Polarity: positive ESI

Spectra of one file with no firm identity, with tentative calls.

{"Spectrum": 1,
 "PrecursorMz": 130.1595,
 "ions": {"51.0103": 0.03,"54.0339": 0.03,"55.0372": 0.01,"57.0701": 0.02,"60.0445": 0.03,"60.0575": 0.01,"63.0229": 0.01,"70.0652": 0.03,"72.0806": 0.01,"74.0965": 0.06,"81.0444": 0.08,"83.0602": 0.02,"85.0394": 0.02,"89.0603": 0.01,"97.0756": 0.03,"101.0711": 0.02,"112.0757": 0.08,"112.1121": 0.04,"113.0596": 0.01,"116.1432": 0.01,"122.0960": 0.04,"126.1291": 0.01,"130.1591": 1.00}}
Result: Best ion formula, uncertain: C8H20N+.

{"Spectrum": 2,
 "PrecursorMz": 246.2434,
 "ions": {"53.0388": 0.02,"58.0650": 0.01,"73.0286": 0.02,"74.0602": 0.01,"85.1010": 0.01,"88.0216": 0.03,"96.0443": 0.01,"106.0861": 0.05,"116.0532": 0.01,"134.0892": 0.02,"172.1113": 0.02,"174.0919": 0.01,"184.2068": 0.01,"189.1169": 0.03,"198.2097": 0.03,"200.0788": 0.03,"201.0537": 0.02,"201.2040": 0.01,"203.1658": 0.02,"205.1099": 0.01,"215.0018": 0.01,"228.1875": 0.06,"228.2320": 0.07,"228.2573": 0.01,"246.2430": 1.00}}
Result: Ion C14H32NO2+, likely [M+H]+ of C14H31NO2; structure open.

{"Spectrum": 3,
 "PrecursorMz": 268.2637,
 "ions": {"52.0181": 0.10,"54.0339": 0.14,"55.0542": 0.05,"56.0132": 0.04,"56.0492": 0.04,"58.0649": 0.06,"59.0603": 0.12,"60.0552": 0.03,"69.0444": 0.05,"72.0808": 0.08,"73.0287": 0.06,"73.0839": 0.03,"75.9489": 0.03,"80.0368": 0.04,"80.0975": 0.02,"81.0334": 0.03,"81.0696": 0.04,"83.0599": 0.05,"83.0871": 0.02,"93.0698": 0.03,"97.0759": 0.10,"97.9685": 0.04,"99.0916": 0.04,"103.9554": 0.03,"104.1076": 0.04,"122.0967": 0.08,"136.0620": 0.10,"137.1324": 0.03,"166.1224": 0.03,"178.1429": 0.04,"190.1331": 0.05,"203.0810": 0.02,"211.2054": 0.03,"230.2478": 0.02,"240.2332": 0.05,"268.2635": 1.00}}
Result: Best ion formula, uncertain: C17H34NO+.

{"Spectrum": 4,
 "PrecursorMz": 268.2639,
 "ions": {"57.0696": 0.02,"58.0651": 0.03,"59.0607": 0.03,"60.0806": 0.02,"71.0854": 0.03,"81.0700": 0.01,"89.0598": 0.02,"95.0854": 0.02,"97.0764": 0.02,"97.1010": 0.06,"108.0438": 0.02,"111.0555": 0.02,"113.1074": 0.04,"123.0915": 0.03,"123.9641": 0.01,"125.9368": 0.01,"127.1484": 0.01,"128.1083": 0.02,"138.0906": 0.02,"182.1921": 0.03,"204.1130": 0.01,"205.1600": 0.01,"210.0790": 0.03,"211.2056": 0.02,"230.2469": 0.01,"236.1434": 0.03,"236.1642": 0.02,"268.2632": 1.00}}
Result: Ion C17H34NO+, likely [M+H]+ of C17H33NO; structure open.

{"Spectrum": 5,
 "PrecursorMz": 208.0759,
 "ions": {"59.0603": 0.08,"87.0432": 0.03,"95.0851": 0.14,"119.0859": 0.15,"122.0959": 0.07,"122.9892": 0.07,"123.0804": 0.09,"137.0596": 0.12,"174.0911": 0.11,"178.1222": 0.11,"180.0807": [0.81, "C13H10N+ (loss of CO)"],"208.0753": [1.00, "C14H10NO+ precursor"]}}
Result: Best ion formula, uncertain: C14H10NO+.

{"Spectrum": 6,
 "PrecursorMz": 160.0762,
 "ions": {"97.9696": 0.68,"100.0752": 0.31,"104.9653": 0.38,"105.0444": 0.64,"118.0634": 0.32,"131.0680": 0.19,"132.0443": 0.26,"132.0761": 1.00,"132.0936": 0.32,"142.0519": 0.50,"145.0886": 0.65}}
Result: Precursor loses C2H4 to 132.0443.

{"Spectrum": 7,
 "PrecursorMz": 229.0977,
 "ions": {"91.0541": [0.01, "C7H7+ (loss of C6H6N2O2)"],"133.0399": [0.01, "C7H5N2O+ (loss of C6H8O)"],"167.1165": 0.02,"187.0865": [0.01, "C11H11N2O+ (loss of C2H2O)"],"193.0547": 0.01,"229.0975": [1.00, "C13H13N2O2+ precursor"]}}
Result: Best ion formula, uncertain: C13H13N2O2+.
Chance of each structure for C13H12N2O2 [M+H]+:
- N-benzyl-N-(2-cyano-3-oxoprop-1-enyl)acetamide, CC(=O)N(C=C(C#N)C=O)Cc1ccccc1, p=0.22
- something else, p=0.78

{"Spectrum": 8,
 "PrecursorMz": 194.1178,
 "ions": {"58.0652": [0.08, "C3H8N+ (loss of C8H8O2)"],"69.0335": [0.02, "C4H5O+ (loss of C7H11NO)"],"72.0779": 0.02,"83.0860": [0.06, "C6H11+ (loss of C5H5NO2)"],"91.0543": [0.02, "C7H7+ (loss of C4H9NO2)"],"95.0491": [0.02, "C6H7O+ (loss of C5H9NO)"],"103.9557": 0.04,"107.0483": [0.04, "C7H7O+ (loss of C4H9NO)"],"135.0443": [0.29, "C8H7O2+ (loss of C3H9N)"],"174.1284": 0.02,"194.1178": [1.00, "C11H16NO2+ precursor"]}}
Result: [M]+ of C11H16NO2; best candidate, uncertain: (4-carboxyphenyl)methyl-trimethylazanium, C[N+](C)(C)Cc1ccc(C(=O)O)cc1.
Chance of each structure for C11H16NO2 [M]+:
- (4-carboxyphenyl)methyl-trimethylazanium, C[N+](C)(C)Cc1ccc(C(=O)O)cc1, p=0.55
- (3-carboxyphenyl)methyl-trimethylazanium, C[N+](C)(C)Cc1cccc(C(=O)O)c1, p=0.06
- something else, p=0.39

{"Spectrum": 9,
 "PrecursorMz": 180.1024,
 "ions": {"53.0260": 0.03,"54.0337": [0.10, "C3H4N+ (loss of C7H10O2)"],"60.0560": 0.08,"72.0804": [0.02, "C4H10N+ (loss of C6H4O2)"],"73.0284": [0.17, "C3H5O2+ (loss of C7H9N)"],"74.0978": 0.08,"80.0367": 0.08,"80.0491": 0.01,"81.0453": 0.03,"82.0291": [0.03, "C4H4NO+ (loss of C6H10O)"],"83.0603": 0.05,"89.0726": 0.02,"91.0543": 0.01,"95.9600": 0.03,"96.0448": [0.02, "C5H6NO+ (loss of C5H8O)"],"102.1277": 0.09,"108.0809": [0.40, "C7H10N+ (loss of C3H4O2)"],"114.0624": 0.02,"116.1444": 0.03,"121.0318": 0.04,"122.0969": [0.22, "C8H12N+ (loss of C2H2O2)"],"122.9948": 0.01,"123.1002": 0.01,"124.0392": [0.02, "C6H6NO2+ (loss of C4H8)"],"130.1644": 0.06,"134.0962": 0.01,"135.0681": 0.02,"138.1275": 0.03,"148.9982": 0.04,"151.0630": 0.01,"152.0706": 0.02,"152.1075": [0.02, "C9H14NO+ (loss of CO)"],"162.1275": 0.06,"163.0374": 0.03,"177.1120": 0.04,"180.1017": [1.00, "C10H14NO2+ precursor"]}}
Result: Ion C10H14NO2+, likely [M+H]+ of C10H13NO2; structure open.

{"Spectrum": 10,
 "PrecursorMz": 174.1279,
 "ions": {"83.9293": 0.01,"115.9781": 0.01,"118.0648": [0.02, "C8H8N+ (loss of C4H8)"],"131.9302": 0.01,"132.0810": [0.18, "C9H10N+ (loss of C3H6)"],"133.9880": 0.01,"145.0882": 0.01,"146.0966": [0.03, "C10H12N+ (loss of C2H4)"],"159.0675": 0.02,"172.1124": 0.03,"174.1273": [1.00, "C12H16N+ precursor"]}}
Result: [M+H]+ of C12H15N; best candidate, uncertain: 2,2,4-Trimethyl-1,2-dihydroquinoline, CC1=CC(C)(C)Nc2ccccc21.
Chance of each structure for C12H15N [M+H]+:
- 2,2,4-Trimethyl-1,2-dihydroquinoline, CC1=CC(C)(C)Nc2ccccc21, p=0.61
- 2,3,3a,4,5,6-hexahydro-1H-benzo[de]quinoline, c1cc2c3c(c1)NCCC3CCC2, p=0.04
- something else, p=0.35

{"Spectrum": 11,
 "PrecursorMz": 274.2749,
 "ions": {"70.0650": [0.03, "C4H8N+"],"73.0280": [0.01, "C3H5O2+"],"74.0597": [0.02, "C3H8NO+"],"88.0759": [0.05, "C4H10NO+ (loss of C12H26O)"],"102.0908": [0.01, "C5H12NO+ (loss of C11H24O)"],"104.1071": [0.02, "C5H14NO+ (loss of C11H22O)"],"105.0699": 0.01,"106.0866": [0.04, "C4H12NO2+ (loss of C12H24)"],"130.0741": 0.01,"158.1046": 0.01,"196.1119": 0.06,"228.1099": 0.01,"230.2470": [0.01, "C14H32NO+ (loss of C2H4O)"],"234.1481": 0.01,"244.9493": 0.01,"255.0557": 0.01,"256.1356": 0.01,"256.2631": [0.03, "C16H34NO+ (loss of H2O)"],"256.2852": 0.01,"274.2740": [1.00, "C16H36NO2+ precursor"]}}
Result: Ion formula C16H36NO2+; adduct and structure open.

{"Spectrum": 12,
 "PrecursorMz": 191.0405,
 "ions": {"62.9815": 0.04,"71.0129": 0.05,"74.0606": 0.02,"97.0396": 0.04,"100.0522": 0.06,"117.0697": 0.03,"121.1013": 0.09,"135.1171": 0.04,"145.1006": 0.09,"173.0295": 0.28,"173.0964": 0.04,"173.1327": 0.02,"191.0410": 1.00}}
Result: Precursor loses H2O to 173.0295. By mass alone: 117.0697 C9H9+.

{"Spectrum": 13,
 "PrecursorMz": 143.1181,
 "ions": {"54.0339": [0.07, "C3H4N+ (loss of C4H11NO)"],"58.0655": [0.01, "C3H8N+ (loss of C4H7NO)"],"60.0636": 0.27,"72.0811": [0.05, "C4H10N+ (loss of C3H5NO)"],"74.0959": [0.03, "C4H12N+ (loss of C3H3NO)"],"80.0373": 0.02,"82.0525": 0.03,"86.0962": [0.02, "C5H12N+ (loss of C2H3NO)"],"90.0190": 0.01,"97.0757": [0.16, "C5H9N2+ (loss of C2H6O)"],"98.0788": 0.03,"100.9565": 0.03,"102.0913": [0.02, "C5H12NO+ (loss of C2H3N)"],"104.1065": [0.02, "C5H14NO+ (loss of C2HN)"],"113.1076": [0.03, "C6H13N2+ (loss of CH2O)"],"125.1075": [0.08, "C7H13N2+ (loss of H2O)"],"129.1026": [0.02, "C6H13N2O+ (loss of CH2)"],"143.1176": [1.00, "C7H15N2O+ precursor"]}}
Result: Ion C7H15N2O+, likely [M+H]+ of C7H14N2O; structure open.

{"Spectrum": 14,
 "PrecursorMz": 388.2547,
 "ions": {"87.0445": [0.42, "C4H7O2+"],"89.0597": [1.00, "C4H9O2+ (*CCOCCO)"],"133.0857": [0.82, "C6H13O3+ (*CCOCCOCCO)"],"149.0963": [0.17, "C10H13O+"]}}
Result: Likely Octaethylene glycol, OCCOCCOCCOCCOCCOCCOCCOCCO (C16H34O9, [M+NH4]+). Class: Organooxygen compounds.
Chance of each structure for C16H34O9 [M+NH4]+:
- Octaethylene glycol, OCCOCCOCCOCCOCCOCCOCCOCCO, p=0.89
- something else, p=0.11

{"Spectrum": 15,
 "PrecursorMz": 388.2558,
 "ions": {"67.0539": [0.11, "C5H7+"],"89.0596": [1.00, "C4H9O2+"],"111.0449": [0.11, "C6H7O2+"],"133.0861": [0.36, "C6H13O3+"],"145.0893": 0.04,"151.0972": [0.09, "C6H15O4+"],"238.2523": 0.11}}
Result: [M+NH4]+ of C16H34O9; best candidate, uncertain: Octaethylene glycol, OCCOCCOCCOCCOCCOCCOCCOCCO. Class: Organooxygen compounds.
Chance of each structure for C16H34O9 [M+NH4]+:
- Octaethylene glycol, OCCOCCOCCOCCOCCOCCOCCOCCO, p=0.56
- something else, p=0.44

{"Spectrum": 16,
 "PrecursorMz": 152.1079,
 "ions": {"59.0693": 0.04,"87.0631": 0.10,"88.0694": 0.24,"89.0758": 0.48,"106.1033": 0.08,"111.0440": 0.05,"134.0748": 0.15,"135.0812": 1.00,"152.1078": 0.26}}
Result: Precursor loses NH3 to 135.0812.
